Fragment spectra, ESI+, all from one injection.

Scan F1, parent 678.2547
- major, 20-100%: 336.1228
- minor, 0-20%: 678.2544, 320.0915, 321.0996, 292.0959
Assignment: Formula candidates: C36H40NO12+, score 0.53. Under C36H40NO12+: peaks explained: 336.1228 C20H18NO4+, 320.0915 C19H14NO4+. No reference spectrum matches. Energy setting: 27.5.

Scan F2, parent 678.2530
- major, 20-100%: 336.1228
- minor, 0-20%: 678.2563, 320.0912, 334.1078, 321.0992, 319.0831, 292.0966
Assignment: Formula candidates: C36H40NO12+, score 0.09. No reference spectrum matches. Energy setting: 27.5.

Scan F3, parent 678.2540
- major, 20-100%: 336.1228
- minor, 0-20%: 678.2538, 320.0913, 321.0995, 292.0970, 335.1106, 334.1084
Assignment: Formula candidates: C36H40NO12+, score 0.52. Under C36H40NO12+: peaks explained: 336.1228 C20H18NO4+, 320.0913 C19H14NO4+, 292.0970 C18H14NO3+. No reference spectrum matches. Energy setting: 27.5.

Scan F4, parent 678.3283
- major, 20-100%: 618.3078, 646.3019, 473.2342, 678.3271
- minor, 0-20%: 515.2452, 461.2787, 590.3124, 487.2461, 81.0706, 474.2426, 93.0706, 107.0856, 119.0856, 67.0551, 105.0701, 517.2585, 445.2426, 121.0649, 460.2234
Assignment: Precursor loses CH4O to 646.3019, C2H4O2 to 618.3078. Small ions: 93.0706 C7H9+, 81.0706 C6H9+. Formula: undetermined. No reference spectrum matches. Energy setting: 27.5.

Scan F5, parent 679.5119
- major, 20-100%: 679.5113 [precursor], 114.0916 [C6H12NO+], 209.1648 [C12H21N2O+], 228.1593 [C12H22NO3+], 322.2487 [C18H32N3O2+]
- minor, 0-20%: 96.0813 [C6H10N+], 226.1912 [C12H24N3O+], 227.1751 [C12H23N2O2+], 339.2759 [C18H35N4O2+], 336.1215, 337.1262 [C13H17N6O5+], 113.1075 [C6H13N2+], 341.2437, 435.3342 [C24H43N4O3+], 320.0916 [C19H14NO4+], 321.0954, 452.3620, 661.5010 [C36H65N6O5+ (loss of H2O)], 69.0707 [C5H9+], 208.1810 [C12H22N3+], 548.4174 [C30H54N5O4+ (loss of C6H13NO2)], 321.2664, 322.1037, 115.0759, 340.2560
Assignment: Likely O=C1CCCCCNC(=O)CCCCCNC(=O)CCCCCNC(=O)CCCCCNC(=O)CCCCCNC(=O)CCCCCN1 (C36H66N6O6, [M+H]+). Class: Lactams. Energy setting: 27.5.
Ranked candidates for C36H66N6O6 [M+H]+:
- O=C1CCCCCNC(=O)CCCCCNC(=O)CCCCCNC(=O)CCCCCNC(=O)CCCCCNC(=O)CCCCCN1 0.72
- not listed 0.28

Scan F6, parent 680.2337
- major, 20-100%: 680.2327 [precursor], 310.1071 [C18H16NO4+], 518.1821 [C29H28NO8+ (loss of C6H10O5)], 366.0972 [C20H16NO6+]
- minor, 0-20%: 503.1570 [C25H27O11+ (loss of C10H11NO2)], 470.1230 [C27H20NO7+], 485.1469 [C28H23NO7+•], 295.0837 [C17H13NO4+•], 337.0898, 338.0969, 336.0869 [C19H14NO5+], 334.1090 [C20H16NO4+], 488.1337 [C27H22NO8+ (loss of C8H16O5)], 324.0873 [C18H14NO5+], 162.0676 [C10H10O2+•], 319.0847 [C19H13NO4+•], 180.0787 [C10H12O3+•], 308.0920 [C18H14NO4+], 85.0290 [C4H5O2+], 309.1002, 473.1463 [C24H25O10+], 336.1214, 320.0902, 137.0596 [C8H9O2+], 310.0723 [C17H12NO5+], 69.0342 [C4H5O+], 124.0524, 280.0607 [C16H10NO4+], 161.0597 [C10H9O2+], 147.0444, 296.0909, 335.1104, 458.1240, 334.1448, 359.3164, 398.7132
Assignment: Ion C35H38NO13+, likely [M+H]+ of C35H37NO13; structure open. Energy setting: 27.5.

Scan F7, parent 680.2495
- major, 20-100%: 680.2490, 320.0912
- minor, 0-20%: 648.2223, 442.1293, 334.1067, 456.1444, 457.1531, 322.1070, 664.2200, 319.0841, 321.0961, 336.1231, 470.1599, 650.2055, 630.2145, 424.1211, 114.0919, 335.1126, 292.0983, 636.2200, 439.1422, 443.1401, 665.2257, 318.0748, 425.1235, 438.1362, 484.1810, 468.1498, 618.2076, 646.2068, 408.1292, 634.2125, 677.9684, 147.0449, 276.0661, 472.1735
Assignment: Precursor loses CH4O to 648.2223. Small ions: 114.0919 C6H12NO+. Formula: undetermined. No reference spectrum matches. Energy setting: 27.5.

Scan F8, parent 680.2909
- major, 20-100%: 369.1333 [C21H21O6+], 201.0547 [C12H9O3+], 334.1092, 181.0859 [C10H13O3+], 350.1144 [C21H18O5+•], 381.1340 [C22H21O6+], 399.1430 [C22H23O7+], 320.0912 [C19H14NO4+], 349.1074 [C21H17O5+], 531.1854 [C27H31O11+ (loss of C6H15NO3)], 213.0544 [C13H9O3+], 167.0700 [C9H11O3+], 319.0844 [C19H13NO4+•]
- minor, 0-20%: 337.1053, 336.1219 [C20H18NO4+], 366.1088 [C21H18O6+•], 351.1225 [C21H19O5+], 309.1109, 513.1746, 393.1311, 231.0650 [C13H11O4+], 383.1480 [C22H23O6+], 322.1118, 318.0773 [C19H12NO4+], 435.1776, 561.1895, 351.0840, 215.0706 [C13H11O3+], 175.0755 [C11H11O2+], 187.0755 [C12H11O2+], 354.1109, 338.1117, 166.0623, 341.1404, 326.1146, 306.0771 [C18H12NO4+]
Assignment: Best ion formula, uncertain: C33H46NO14+. Energy setting: 27.5.

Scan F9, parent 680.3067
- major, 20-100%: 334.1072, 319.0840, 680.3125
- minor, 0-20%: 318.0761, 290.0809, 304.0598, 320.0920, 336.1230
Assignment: Formula candidates: C37H46NO11+, score 0.52. Under C37H46NO11+: assigned ions: 334.1072 C20H16NO4+, 320.0920 C19H14NO4+, 318.0761 C19H12NO4+, 304.0598 C18H10NO4+, 290.0809 C18H12NO3+. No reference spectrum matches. Energy setting: 27.5.

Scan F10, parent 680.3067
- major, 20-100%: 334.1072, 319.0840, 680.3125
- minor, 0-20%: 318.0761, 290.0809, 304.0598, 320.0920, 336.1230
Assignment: Formula candidates: C37H46NO11+, score 0.52. Under C37H46NO11+: main product ions: 334.1072 C20H16NO4+, 320.0920 C19H14NO4+, 318.0761 C19H12NO4+, 304.0598 C18H10NO4+, 290.0809 C18H12NO3+. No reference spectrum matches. Energy setting: 27.5.

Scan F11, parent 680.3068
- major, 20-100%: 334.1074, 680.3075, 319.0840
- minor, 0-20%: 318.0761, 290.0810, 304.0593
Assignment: Formula candidates: C37H46NO11+, score 0.48. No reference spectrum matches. Energy setting: 27.5.

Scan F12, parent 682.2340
- major, 20-100%: 340.1180 [C19H18NO5+], 322.1074 [C19H16NO4+], 520.1819 [C25H30NO11+ (loss of C6H10O5)], 307.0840 [C18H13NO4+•], 310.1073 [C18H16NO4+], 682.2326 [precursor]
- minor, 0-20%: 502.1716 [C25H28NO10+ (loss of C6H12O6)], 309.0993, 295.0836, 358.1283 [C19H20NO6+], 308.0935, 294.0757, 292.0604, 664.2194, 190.0868
Assignment: Ion C31H40NO16+, likely [M+H]+ of C31H39NO16; structure open. Energy setting: 27.5.

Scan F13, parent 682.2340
- major, 20-100%: 340.1180 [C19H18NO5+], 322.1074 [C19H16NO4+], 520.1819 [C25H30NO11+ (loss of C6H10O5)], 307.0840 [C18H13NO4+•], 310.1073 [C18H16NO4+], 682.2326 [precursor]
- minor, 0-20%: 502.1716 [C25H28NO10+ (loss of C6H12O6)], 309.0993, 295.0836, 358.1283 [C19H20NO6+], 308.0935, 294.0757, 292.0604, 664.2194, 190.0868
Assignment: Ion C31H40NO16+, likely [M+H]+ of C31H39NO16; structure open. Energy setting: 27.5.

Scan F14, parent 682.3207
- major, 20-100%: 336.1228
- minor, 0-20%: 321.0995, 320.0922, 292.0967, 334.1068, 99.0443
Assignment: Formula candidates: C37H48NO11+, score 0.10. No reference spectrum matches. Energy setting: 27.5.

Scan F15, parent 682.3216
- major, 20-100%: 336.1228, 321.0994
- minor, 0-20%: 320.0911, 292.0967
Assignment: Formula candidates: C37H48NO11+, score 0.51. Under C37H48NO11+: assigned ions: 336.1228 C20H18NO4+, 320.0911 C19H14NO4+, 292.0967 C18H14NO3+. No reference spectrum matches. Energy setting: 27.5.

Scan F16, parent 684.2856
- major, 20-100%: 207.0652 [C11H11O4+], 175.0389 [C10H7O3+], 205.0495 [C11H9O4+]
- minor, 0-20%: 147.0442 [C9H7O2+], 119.0496 [C8H7O+], 177.0545 [C10H9O3+], 320.0912 [C19H14NO4+], 137.0597 [C8H9O2+], 167.0701 [C9H11O3+], 223.0602 [C11H11O5+], 336.1246 [C20H18NO4+], 385.1274 [C21H21O7+], 191.0707 [C11H11O3+], 355.1182 [C20H19O6+], 85.0292 [C4H5O2+], 179.0704 [C10H11O3+], 261.1135 [C15H17O4+], 307.1185 [C16H19O6+], 81.0344 [C5H5O+], 69.0345 [C4H5O+], 469.1720 [C22H29O11+], 334.1070 [C20H16NO4+], 219.0655 [C12H11O4+], 233.0808, 289.1061, 149.0600, 161.0602, 163.0391, 367.1205, 145.0284, 155.0705, 319.0819, 321.0960, 109.0288, 162.0679, 351.1055
Assignment: Best ion formula, uncertain: C32H46NO15+. Energy setting: 27.5.

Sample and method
Species named by the depositors: Coptis chinensis
Acquired on: Q Exactive
Title: Reference metabolome of Coptis chinensis, several tissues, redundant spectra removed
